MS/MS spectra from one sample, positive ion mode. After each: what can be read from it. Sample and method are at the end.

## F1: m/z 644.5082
- (121.0647, 62) [C8H9O+]
- (139.0753, 71) [C8H11O2+]
- (149.0596, 75) [C9H9O2+]
- (167.0700, 114) [C9H11O3+]
- (177.0544, 55) [C10H9O3+]
- (195.0650, 141) [C10H11O4+]
- (211.0597, 57) [C10H11O5+]
- (213.0755, 1000) [C10H13O5+]
- (214.0789, 131)
- (231.0859, 95) [C10H15O6+]
ID: Ion C36H70NO8+, likely [M+NH4]+ of C36H66O8; structure open. Confidence 0.77. Retention time: 6.8 min.

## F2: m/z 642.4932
- (121.0648, 96) [C8H9O+]
- (137.0596, 65) [C8H9O2+]
- (149.0615, 74)
- (165.0545, 139) [C9H9O3+]
- (183.0678, 63)
- (193.0494, 217) [C10H9O4+]
- (211.0598, 1000) [C10H11O5+]
- (212.0633, 120)
- (213.0757, 321) [C10H13O5+]
- (229.0701, 82)
ID: Tentatively 4,6-bis(tridecoxycarbonyl)cyclohexane-1,3-dicarboxylic acid, CCCCCCCCCCCCCOC(=O)C1CC(C(=O)OCCCCCCCCCCCCC)C(C(=O)O)CC1C(=O)O or a related isomer (C36H64O8, [M+NH4]+). Confidence 0.50. Retention time: 6.8 min.

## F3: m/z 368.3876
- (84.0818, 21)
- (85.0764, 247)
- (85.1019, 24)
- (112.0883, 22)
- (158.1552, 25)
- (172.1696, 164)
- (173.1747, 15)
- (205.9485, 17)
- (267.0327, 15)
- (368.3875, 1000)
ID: Best ion formula, uncertain: C24H50NO+. Retention time: 6.8 min.

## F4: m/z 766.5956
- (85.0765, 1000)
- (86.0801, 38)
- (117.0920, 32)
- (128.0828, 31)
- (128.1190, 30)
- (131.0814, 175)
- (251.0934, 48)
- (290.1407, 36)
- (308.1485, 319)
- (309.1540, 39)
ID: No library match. Formula: undetermined. Low-mass fragments fit 131.0814 C5H11N2O2+, 85.0765 C4H9N2+. Retention time: 6.8 min.

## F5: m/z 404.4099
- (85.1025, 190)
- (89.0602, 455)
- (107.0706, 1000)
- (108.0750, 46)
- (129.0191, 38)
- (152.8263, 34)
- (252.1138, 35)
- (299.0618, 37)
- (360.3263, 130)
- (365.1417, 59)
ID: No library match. Formula: undetermined. Low-mass fragments fit 107.0706 C4H11O3+, 89.0602 C4H9O2+. Retention time: 6.9 min.

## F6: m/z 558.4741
- (95.0501, 29)
- (112.0887, 22)
- (141.0563, 132)
- (169.0494, 1000) [C8H9O4+]
- (170.0550, 114)
- (187.0599, 358) [C8H11O5+]
- (222.9669, 23)
- (279.0309, 32)
- (430.2538, 20)
- (535.6340, 21)
ID: Ion C32H64NO6+, likely [M+NH4]+ of C32H60O6; structure open. Confidence 0.83. Retention time: 6.9 min.

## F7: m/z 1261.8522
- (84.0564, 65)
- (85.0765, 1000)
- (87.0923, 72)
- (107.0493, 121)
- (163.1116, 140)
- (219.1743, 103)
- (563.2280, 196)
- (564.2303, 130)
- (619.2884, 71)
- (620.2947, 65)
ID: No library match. Formula: undetermined. Low-mass fragments fit 163.1116 C11H15O+, 107.0493 C7H7O+, 87.0923 C4H11N2+, 85.0765 C4H9N2+. Retention time: 6.9 min.

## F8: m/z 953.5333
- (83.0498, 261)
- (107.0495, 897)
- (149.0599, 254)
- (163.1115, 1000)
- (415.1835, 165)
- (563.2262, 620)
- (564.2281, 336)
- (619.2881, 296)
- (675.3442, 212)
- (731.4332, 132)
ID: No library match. Formula: undetermined. Low-mass fragments fit 107.0495 C7H7O+, 83.0498 C5H7O+. Retention time: 6.9 min.

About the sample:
Instrument: Q Exactive
Study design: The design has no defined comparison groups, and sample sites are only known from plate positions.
Sample metadata: run type: blank; method: Q Exactive, data-dependent MS/MS
Data set: Wide MS Course Human Habitat Group 1
